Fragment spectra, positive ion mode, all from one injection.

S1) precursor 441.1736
#1 mz:151.0349 ab:3 (C6H8NaO3+)
#2 mz:179.0662 ab:3 (C8H12NaO3+)
#3 mz:185.1625 ab:3
#4 mz:189.9461 ab:5
#5 mz:210.0889 ab:3
#6 mz:215.0868 ab:4
#7 mz:242.0381 ab:4
#8 mz:245.0847 ab:3 (C7H17O9+)
#9 mz:289.0528 ab:10
#10 mz:308.0449 ab:3
#11 mz:311.0950 ab:4
#12 mz:334.0509 ab:3
#13 mz:337.1688 ab:5
#14 mz:355.1701 ab:6 (C16H28NaO7+)
#15 mz:379.1595 ab:6
#16 mz:380.1693 ab:4
#17 mz:392.1517 ab:3
#18 mz:397.1259 ab:3
#19 mz:397.1829 ab:21 (C18H30NaO8+)
#20 mz:420.6898 ab:5
#21 mz:423.1473 ab:8
#22 mz:441.1697 ab:100 (C19H30NaO10+ precursor)
Best ion formula, uncertain: C19H30NaO10+. This scan alone may not settle the call. (p = 0.79). Retention 2.6 min.

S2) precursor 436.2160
#1 mz:87.0056 ab:12
#2 mz:93.0696 ab:42 (C7H9+)
#3 mz:99.0431 ab:16 (C5H7O2+)
#4 mz:105.0158 ab:18
#5 mz:107.0807 ab:42
#6 mz:109.0227 ab:13
#7 mz:115.0310 ab:13
#8 mz:127.0376 ab:32 (C6H7O3+)
#9 mz:128.0315 ab:13
#10 mz:135.1159 ab:86 (C10H15+)
#11 mz:145.0492 ab:100 (C6H9O4+)
#12 mz:159.0243 ab:36
#13 mz:162.0655 ab:17
#14 mz:177.0380 ab:18 (C6H9O6+)
#15 mz:179.0712 ab:13 (C10H11O3+)
#16 mz:204.0444 ab:13
#17 mz:231.0457 ab:69
#18 mz:250.0635 ab:17
#19 mz:329.0722 ab:14
#20 mz:347.1556 ab:14
#21 mz:365.1521 ab:13
#22 mz:375.8746 ab:33
Ion C19H34NO10+, likely [M+NH4]+ of C19H30O10; structure open. (p = 0.71). Retention 2.6 min.

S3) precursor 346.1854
#1 mz:85.1018 ab:9 (C6H13+)
#2 mz:93.0679 ab:9
#3 mz:95.0920 ab:9
#4 mz:105.0712 ab:9
#5 mz:121.1023 ab:11 (C9H13+)
#6 mz:123.0807 ab:30 (C8H11O+)
#7 mz:133.0642 ab:10 (C9H9O+)
#8 mz:147.0359 ab:12
#9 mz:151.0777 ab:30
#10 mz:152.0775 ab:10
#11 mz:161.1291 ab:30
#12 mz:169.0839 ab:100 (C9H13O3+)
#13 mz:179.1393 ab:24
#14 mz:186.1143 ab:13
#15 mz:199.0762 ab:11 (C13H11O2+)
#16 mz:204.9916 ab:8
#17 mz:207.1359 ab:16 (C13H19O2+)
#18 mz:225.1335 ab:13 (C9H21O6+)
#19 mz:242.1672 ab:9
#20 mz:273.0936 ab:10 (C12H17O7+)
#21 mz:295.1383 ab:15
#22 mz:346.1841 ab:18 (C16H28NO7+ precursor)
Best ion formula, uncertain: C16H28NO7+. (p = 0.80). Retention 2.6 min.

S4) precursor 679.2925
#1 mz:87.0416 ab:7
#2 mz:127.0000 ab:5 (C3H4NaO4+)
#3 mz:151.0741 ab:7 (C9H11O2+)
#4 mz:162.1352 ab:6
#5 mz:165.0016 ab:8
#6 mz:177.0547 ab:11 (C10H9O3+)
#7 mz:247.1290 ab:23 (C13H20NaO3+)
#8 mz:266.1480 ab:5
#9 mz:278.8746 ab:7
#10 mz:336.1433 ab:6
#11 mz:351.1420 ab:100
#12 mz:352.1499 ab:10
#13 mz:353.1479 ab:8
#14 mz:359.9878 ab:8
#15 mz:369.1374 ab:9
#16 mz:387.1039 ab:6 (C18H20NaO8+)
#17 mz:445.2376 ab:5
#18 mz:454.8663 ab:5
#19 mz:465.1432 ab:5
#20 mz:513.2065 ab:5 (C26H34NaO9+)
#21 mz:563.2209 ab:5
#22 mz:677.1746 ab:13
Best ion formula, uncertain: C32H48NaO14+. (p = 0.59). Retention 2.7 min.

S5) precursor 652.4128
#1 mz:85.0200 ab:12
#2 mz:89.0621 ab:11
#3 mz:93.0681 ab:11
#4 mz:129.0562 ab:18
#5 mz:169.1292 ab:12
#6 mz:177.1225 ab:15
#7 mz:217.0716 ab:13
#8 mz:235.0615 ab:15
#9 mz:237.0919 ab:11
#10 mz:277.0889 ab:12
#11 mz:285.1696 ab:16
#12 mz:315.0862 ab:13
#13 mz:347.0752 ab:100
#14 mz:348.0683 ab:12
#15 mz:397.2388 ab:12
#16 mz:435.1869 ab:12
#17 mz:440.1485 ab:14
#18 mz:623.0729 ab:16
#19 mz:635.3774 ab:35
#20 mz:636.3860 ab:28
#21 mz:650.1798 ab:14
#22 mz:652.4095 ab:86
Best ion formula, uncertain: C28H62NO15+. This scan alone may not settle the call. Retention 2.7 min.

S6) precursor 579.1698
#1 mz:85.0260 ab:1
#2 mz:207.0632 ab:1
#3 mz:271.0585 ab:100 (C15H11O5+)
#4 mz:272.0617 ab:17
#5 mz:273.0673 ab:1
#6 mz:433.1109 ab:54 (C21H21O10+)
#7 mz:434.1143 ab:11
#8 mz:435.1131 ab:2
#9 mz:579.1689 ab:15 (C27H31O14+ precursor)
Tentatively Isorhoifolin, CC1OC(OCC2OC(Oc3cc(O)c4c(=O)cc(-c5ccc(O)cc5)oc4c3)C(O)C(O)C2O)C(O)C(O)C1O or a related isomer (C27H30O14, [M+H]+). (p = 0.68). Retention 2.7 min.
Ranked candidates for C27H30O14 [M+H]+: Isorhoifolin, CC1OC(OCC2OC(Oc3cc(O)c4c(=O)cc(-c5ccc(O)cc5)oc4c3)C(O)C(O)C2O)C(O)C(O)C1O 68% | not listed 32%

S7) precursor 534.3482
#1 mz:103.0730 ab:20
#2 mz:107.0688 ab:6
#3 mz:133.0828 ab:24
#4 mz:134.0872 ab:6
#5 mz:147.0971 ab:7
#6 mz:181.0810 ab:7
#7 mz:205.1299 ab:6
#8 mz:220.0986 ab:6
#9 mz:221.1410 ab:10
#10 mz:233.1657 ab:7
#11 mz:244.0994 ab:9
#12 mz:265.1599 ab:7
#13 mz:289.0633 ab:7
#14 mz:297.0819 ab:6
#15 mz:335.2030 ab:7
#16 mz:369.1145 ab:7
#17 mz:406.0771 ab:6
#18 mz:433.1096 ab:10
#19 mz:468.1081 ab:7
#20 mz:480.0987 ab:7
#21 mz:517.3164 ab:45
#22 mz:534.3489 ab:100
Best ion formula, uncertain: C23H52NO12+. This scan alone may not settle the call. Retention 2.7 min.

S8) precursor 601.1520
#1 mz:85.0303 ab:6
#2 mz:147.1185 ab:6
#3 mz:164.0509 ab:6
#4 mz:182.0551 ab:6
#5 mz:187.0609 ab:6 (C8H11O5+)
#6 mz:243.0957 ab:8
#7 mz:255.1264 ab:7
#8 mz:271.0576 ab:29
#9 mz:293.0390 ab:8
#10 mz:302.0047 ab:5
#11 mz:331.1042 ab:14 (C14H19O9+)
#12 mz:359.0583 ab:7
#13 mz:407.1646 ab:7
#14 mz:409.1739 ab:5
#15 mz:433.1101 ab:7
#16 mz:439.0145 ab:5
#17 mz:458.5415 ab:6
#18 mz:494.0549 ab:6
#19 mz:518.6110 ab:6
#20 mz:562.3272 ab:5
#21 mz:599.2025 ab:13
#22 mz:601.1542 ab:100 (C27H30NaO14+ precursor)
Best ion formula, uncertain: C27H30NaO14+. (p = 0.88). Retention 2.7 min.
Ranked candidates for C27H30O14 [M+Na]+: CC1OC(OCC2OC(Oc3cc(O)c4c(=O)c(O)c(-c5ccccc5)oc4c3)C(O)C(O)C2O)C(O)C(O)C1O 6% | Rhoifolin, CC1OC(OC2C(Oc3cc(O)c4c(=O)cc(-c5ccc(O)cc5)oc4c3)OC(CO)C(O)C2O)C(O)C(O)C1O 4% | Isorhoifolin, CC1OC(OCC2OC(Oc3cc(O)c4c(=O)cc(-c5ccc(O)cc5)oc4c3)C(O)C(O)C2O)C(O)C(O)C1O 4% | not listed 86%

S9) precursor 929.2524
#1 mz:97.0276 ab:7 (C5H5O2+)
#2 mz:127.0387 ab:7 (C6H7O3+)
#3 mz:157.0477 ab:8 (C7H9O4+)
#4 mz:207.0727 ab:7
#5 mz:271.0777 ab:16 (C12H15O7+)
#6 mz:275.0626 ab:14
#7 mz:289.0992 ab:17 (C23H13+)
#8 mz:317.0616 ab:100
#9 mz:318.0698 ab:32
#10 mz:319.0678 ab:12
#11 mz:325.0656 ab:7
#12 mz:445.0994 ab:7
#13 mz:461.2094 ab:7 (C32H29O3+)
#14 mz:481.0085 ab:7
#15 mz:505.0656 ab:8
#16 mz:601.1656 ab:7
#17 mz:767.2047 ab:8
#18 mz:768.1989 ab:15
#19 mz:769.2114 ab:10 (C34H41O20+)
#20 mz:846.4916 ab:8
#21 mz:925.0250 ab:13
#22 mz:927.3535 ab:9
Best ion formula, uncertain: C40H49O25+. (p = 0.65). Retention 2.7 min.
Ranked candidates for C40H52O27 [M+H-2H2O]+: COc1cc(-c2oc3cc(OC4OC(CO)C(O)C(O)C4O)cc(O)c3c(=O)c2OC2OC(COC3OC(COC4OC(CO)C(O)C(O)C4O)C(O)C(O)C3O)C(O)C(O)C2O)ccc1O 10% | COc1cc(-c2oc3cc(OC4OC(CO)C(O)C(O)C4O)cc(O)c3c(=O)c2OC2OC(COC3OC(CO)C(O)C(O)C3O)C(O)C(O)C2OC2OC(CO)C(O)C(O)C2O)ccc1O (in silico) 4% | not listed 86%

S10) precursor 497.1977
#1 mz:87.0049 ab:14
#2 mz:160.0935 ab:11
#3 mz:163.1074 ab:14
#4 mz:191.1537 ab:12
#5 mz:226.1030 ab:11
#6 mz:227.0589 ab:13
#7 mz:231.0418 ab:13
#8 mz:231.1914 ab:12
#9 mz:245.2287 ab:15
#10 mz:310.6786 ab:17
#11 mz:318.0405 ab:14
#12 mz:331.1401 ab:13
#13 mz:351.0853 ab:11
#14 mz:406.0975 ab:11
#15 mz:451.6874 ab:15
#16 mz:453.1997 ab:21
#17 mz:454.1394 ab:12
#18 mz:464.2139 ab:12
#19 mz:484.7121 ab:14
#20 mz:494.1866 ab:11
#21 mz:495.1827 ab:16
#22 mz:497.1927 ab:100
Best ion formula, uncertain: C22H34NaO11+. Another ion of the same compound would help confirm this. Retention 2.7 min.

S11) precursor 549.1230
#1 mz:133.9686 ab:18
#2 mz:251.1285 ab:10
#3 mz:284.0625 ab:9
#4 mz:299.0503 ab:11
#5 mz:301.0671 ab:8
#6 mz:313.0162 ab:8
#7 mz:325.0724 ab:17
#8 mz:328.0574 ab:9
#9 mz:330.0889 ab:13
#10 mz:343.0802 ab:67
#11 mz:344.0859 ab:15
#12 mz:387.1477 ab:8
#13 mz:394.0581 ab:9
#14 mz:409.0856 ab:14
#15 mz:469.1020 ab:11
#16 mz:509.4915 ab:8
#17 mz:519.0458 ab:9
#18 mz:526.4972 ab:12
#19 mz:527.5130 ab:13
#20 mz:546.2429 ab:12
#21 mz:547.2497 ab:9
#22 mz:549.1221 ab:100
Best ion formula, uncertain: C25H25O14+. This scan alone may not settle the call. Retention 2.8 min.

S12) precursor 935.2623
#1 mz:85.0268 ab:13 (C4H5O2+)
#2 mz:129.0505 ab:11
#3 mz:153.0157 ab:19
#4 mz:177.0531 ab:7 (C10H9O3+)
#5 mz:301.0717 ab:8 (C16H13O6+)
#6 mz:303.0843 ab:100 (C16H15O6+)
#7 mz:304.0822 ab:12
#8 mz:331.0665 ab:7 (C13H15O10+)
#9 mz:359.0440 ab:8 (C10H15O14+)
#10 mz:377.0560 ab:26
#11 mz:395.0599 ab:17 (C17H15O11+)
#12 mz:449.1385 ab:21
#13 mz:465.1399 ab:11
#14 mz:476.1146 ab:14
#15 mz:503.0823 ab:9
#16 mz:630.1676 ab:35
#17 mz:630.6775 ab:24
#18 mz:631.1668 ab:11
#19 mz:649.1438 ab:10
#20 mz:667.1556 ab:33 (C22H35O23+)
#21 mz:668.1555 ab:14
#22 mz:685.1652 ab:16
Ion C39H51O26+, likely [M+H]+ of C39H50O26; structure open. (p = 0.73). Retention 2.8 min.

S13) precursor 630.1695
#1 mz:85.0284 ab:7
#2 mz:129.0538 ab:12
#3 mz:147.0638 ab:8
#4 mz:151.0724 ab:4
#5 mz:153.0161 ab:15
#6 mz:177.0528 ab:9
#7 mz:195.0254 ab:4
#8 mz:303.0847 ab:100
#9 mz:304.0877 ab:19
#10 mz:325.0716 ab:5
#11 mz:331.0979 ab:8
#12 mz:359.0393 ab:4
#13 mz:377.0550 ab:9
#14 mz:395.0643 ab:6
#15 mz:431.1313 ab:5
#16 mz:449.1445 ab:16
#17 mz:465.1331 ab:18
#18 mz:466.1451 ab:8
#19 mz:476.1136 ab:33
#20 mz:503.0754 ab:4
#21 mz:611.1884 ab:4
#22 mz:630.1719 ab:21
By mass alone: 85.0284 C4H5O2+. Ranked ion formulas (unconfirmed): C26H32NO17+ (94% of fragment height). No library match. Retention 2.8 min.

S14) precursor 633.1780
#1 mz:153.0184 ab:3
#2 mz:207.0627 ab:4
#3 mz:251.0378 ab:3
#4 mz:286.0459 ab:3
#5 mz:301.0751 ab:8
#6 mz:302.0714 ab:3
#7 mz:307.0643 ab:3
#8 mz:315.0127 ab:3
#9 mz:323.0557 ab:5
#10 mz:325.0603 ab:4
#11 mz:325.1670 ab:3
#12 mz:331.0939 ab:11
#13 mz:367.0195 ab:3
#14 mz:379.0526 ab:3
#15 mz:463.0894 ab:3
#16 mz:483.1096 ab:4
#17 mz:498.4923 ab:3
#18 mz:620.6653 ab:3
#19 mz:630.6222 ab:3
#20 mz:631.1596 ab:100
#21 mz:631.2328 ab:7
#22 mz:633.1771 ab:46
Best ion formula, uncertain: C28H34NaO15+. Retention 2.8 min.

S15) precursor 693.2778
#1 mz:85.0275 ab:9 (C4H5O2+)
#2 mz:204.0633 ab:35
#3 mz:205.0720 ab:12 (C9H9N4O2+)
#4 mz:215.0829 ab:16 (C17H11+)
#5 mz:231.1427 ab:14 (C9H19N4O3+)
#6 mz:259.1074 ab:84 (C14H15N2O3+)
#7 mz:265.9955 ab:10
#8 mz:301.1127 ab:76
#9 mz:302.1233 ab:13 (C13H20NO7+)
#10 mz:309.0872 ab:10
#11 mz:319.1276 ab:100 (C16H19N2O5+)
#12 mz:320.1033 ab:12
#13 mz:320.1336 ab:29
#14 mz:321.1356 ab:14
#15 mz:328.1183 ab:10 (C18H18NO5+)
#16 mz:337.1369 ab:74
#17 mz:338.1485 ab:23 (C19H20N3O3+)
#18 mz:357.1316 ab:27
#19 mz:357.1686 ab:12
#20 mz:519.0851 ab:10 (C27H19O11+)
#21 mz:559.6197 ab:13
#22 mz:661.2496 ab:11 (C34H37N4O10+)
Best ion formula, uncertain: C35H41N4O11+. This scan alone may not settle the call. (p = 0.69). Retention 2.9 min.

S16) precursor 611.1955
#1 mz:153.0146 ab:16
#2 mz:161.0899 ab:9
#3 mz:177.0560 ab:18
#4 mz:191.1131 ab:10
#5 mz:207.0655 ab:10 (C11H11O4+)
#6 mz:219.1022 ab:17 (C13H15O3+)
#7 mz:221.0829 ab:11
#8 mz:258.0494 ab:11
#9 mz:286.0444 ab:23
#10 mz:287.0543 ab:11 (C15H11O6+)
#11 mz:301.0705 ab:100 (C16H13O6+)
#12 mz:302.0645 ab:22
#13 mz:303.0838 ab:64 (C16H15O6+)
#14 mz:304.0853 ab:21
#15 mz:334.0047 ab:10
#16 mz:371.0406 ab:10
#17 mz:449.1370 ab:12
#18 mz:456.1620 ab:9
#19 mz:459.0401 ab:14 (C17H15O15+)
#20 mz:461.6879 ab:10
#21 mz:463.1237 ab:79 (C22H23O11+)
#22 mz:608.3190 ab:10
Best ion formula, uncertain: C28H35O15+. Class: Flavonoids. (p = 0.83). Retention 2.9 min.

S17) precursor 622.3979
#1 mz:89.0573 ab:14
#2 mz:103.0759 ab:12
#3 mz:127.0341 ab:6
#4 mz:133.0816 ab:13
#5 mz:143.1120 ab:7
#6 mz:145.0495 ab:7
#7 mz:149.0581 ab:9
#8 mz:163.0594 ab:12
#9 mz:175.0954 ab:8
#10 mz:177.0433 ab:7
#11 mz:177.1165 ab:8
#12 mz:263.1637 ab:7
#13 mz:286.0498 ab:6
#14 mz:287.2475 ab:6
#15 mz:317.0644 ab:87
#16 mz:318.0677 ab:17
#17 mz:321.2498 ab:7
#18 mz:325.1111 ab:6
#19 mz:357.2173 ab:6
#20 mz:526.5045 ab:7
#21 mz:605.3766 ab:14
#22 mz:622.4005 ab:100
Best ion formula, uncertain: C27H60NO14+. This scan alone may not settle the call. Retention 2.9 min.

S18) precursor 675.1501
#1 mz:121.0620 ab:8 (C6H10NaO+)
#2 mz:140.0655 ab:8
#3 mz:164.0345 ab:8
#4 mz:165.0756 ab:8 (C6H13O5+)
#5 mz:174.0035 ab:8
#6 mz:195.0638 ab:8
#7 mz:236.1277 ab:7
#8 mz:281.1209 ab:7 (C11H21O8+)
#9 mz:317.0913 ab:10
#10 mz:329.0836 ab:31
#11 mz:349.1231 ab:72
#12 mz:350.1203 ab:12
#13 mz:353.0327 ab:8
#14 mz:368.0528 ab:7
#15 mz:371.8486 ab:7
#16 mz:421.0550 ab:8
#17 mz:489.1068 ab:8
#18 mz:509.1217 ab:8
#19 mz:660.1325 ab:8
#20 mz:672.2300 ab:9
#21 mz:673.2250 ab:12
#22 mz:675.1482 ab:100 (C29H32NaO17+ precursor)
Best ion formula, uncertain: C29H32NaO17+. This scan alone may not settle the call. (p = 0.84). Retention 3.0 min.

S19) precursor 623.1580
#1 mz:85.0279 ab:3
#2 mz:97.0147 ab:2
#3 mz:109.0223 ab:2
#4 mz:127.0388 ab:4
#5 mz:145.0477 ab:14 (C6H9O4+)
#6 mz:187.0555 ab:3
#7 mz:207.0624 ab:15 (C11H11O4+)
#8 mz:229.0473 ab:6 (C13H9O4+)
#9 mz:273.0467 ab:3
#10 mz:274.0385 ab:3
#11 mz:277.2599 ab:2
#12 mz:302.0456 ab:4
#13 mz:304.2374 ab:3
#14 mz:307.1057 ab:2
#15 mz:317.0641 ab:100 (C16H13O7+)
#16 mz:318.0693 ab:30
#17 mz:319.0681 ab:4
#18 mz:323.2571 ab:2
#19 mz:369.1189 ab:2
#20 mz:377.0833 ab:2
#21 mz:501.1599 ab:2
#22 mz:508.6140 ab:2
Tentatively COc1cc(-c2oc3cc(O)cc(O)c3c(=O)c2OC2OC(COC(=O)CC(C)(O)CC(=O)O)C(O)C(O)C2O)ccc1O or a related isomer (C28H30O16, [M+H]+). (p = 0.54). Retention 3.0 min.
Ranked candidates for C28H30O16 [M+H]+: COc1cc(-c2oc3cc(O)cc(O)c3c(=O)c2OC2OC(COC(=O)CC(C)(O)CC(=O)O)C(O)C(O)C2O)ccc1O 54% | not listed 46%

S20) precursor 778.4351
#1 mz:115.0872 ab:4
#2 mz:154.0909 ab:5
#3 mz:185.0248 ab:4
#4 mz:194.1287 ab:14
#5 mz:236.1177 ab:4
#6 mz:238.1622 ab:5 (C10H24NO5+)
#7 mz:289.0503 ab:5
#8 mz:297.1030 ab:5
#9 mz:334.1755 ab:5
#10 mz:334.2028 ab:4 (C19H28NO4+)
#11 mz:383.0987 ab:8
#12 mz:480.2451 ab:5
#13 mz:664.3669 ab:5 (C28H58NO16+)
#14 mz:693.9930 ab:14
#15 mz:750.4517 ab:4
#16 mz:751.4442 ab:5
#17 mz:753.4520 ab:4
#18 mz:761.3511 ab:7
#19 mz:761.4047 ab:5 (C32H66NaO18+)
#20 mz:775.3235 ab:4
#21 mz:775.4727 ab:4
#22 mz:778.4362 ab:100 (C32H69NNaO18+ precursor)
Best ion formula, uncertain: C32H69NNaO18+. Another ion of the same compound would help confirm this. (p = 0.54). Retention 3.0 min.

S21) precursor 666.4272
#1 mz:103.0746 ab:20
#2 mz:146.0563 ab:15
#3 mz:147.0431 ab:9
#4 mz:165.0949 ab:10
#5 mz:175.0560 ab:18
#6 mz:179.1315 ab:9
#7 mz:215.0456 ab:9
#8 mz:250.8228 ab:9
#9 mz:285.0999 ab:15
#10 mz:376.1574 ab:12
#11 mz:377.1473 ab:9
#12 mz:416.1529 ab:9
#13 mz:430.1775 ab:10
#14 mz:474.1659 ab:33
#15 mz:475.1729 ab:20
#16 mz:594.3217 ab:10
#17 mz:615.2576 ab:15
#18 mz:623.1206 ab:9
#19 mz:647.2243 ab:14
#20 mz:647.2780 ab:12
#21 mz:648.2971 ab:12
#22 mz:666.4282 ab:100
Best ion formula, uncertain: C29H64NO15+. This scan alone may not settle the call. Retention 3.0 min.

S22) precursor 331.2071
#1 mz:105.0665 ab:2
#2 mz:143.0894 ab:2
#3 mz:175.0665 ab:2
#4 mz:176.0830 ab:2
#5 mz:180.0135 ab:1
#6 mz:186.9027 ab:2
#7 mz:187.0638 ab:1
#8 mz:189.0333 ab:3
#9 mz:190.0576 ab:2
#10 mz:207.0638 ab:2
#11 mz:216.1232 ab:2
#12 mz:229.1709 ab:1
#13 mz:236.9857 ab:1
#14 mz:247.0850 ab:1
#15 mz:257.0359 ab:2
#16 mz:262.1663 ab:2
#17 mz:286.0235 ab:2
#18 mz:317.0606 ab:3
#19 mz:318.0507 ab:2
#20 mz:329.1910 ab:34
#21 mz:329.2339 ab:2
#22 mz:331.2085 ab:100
Best ion formula, uncertain: C15H32NaO6+. Another ion of the same compound would help confirm this. Retention 3.1 min.

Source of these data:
Organism or sample type: Citrus sinensis
Acquired on: maXis 4G
Extract: ethanol (100%)
Material: leaf
Data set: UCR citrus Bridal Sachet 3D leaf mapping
Tags: citrus, orange, HLB, greening, leaf
Accession: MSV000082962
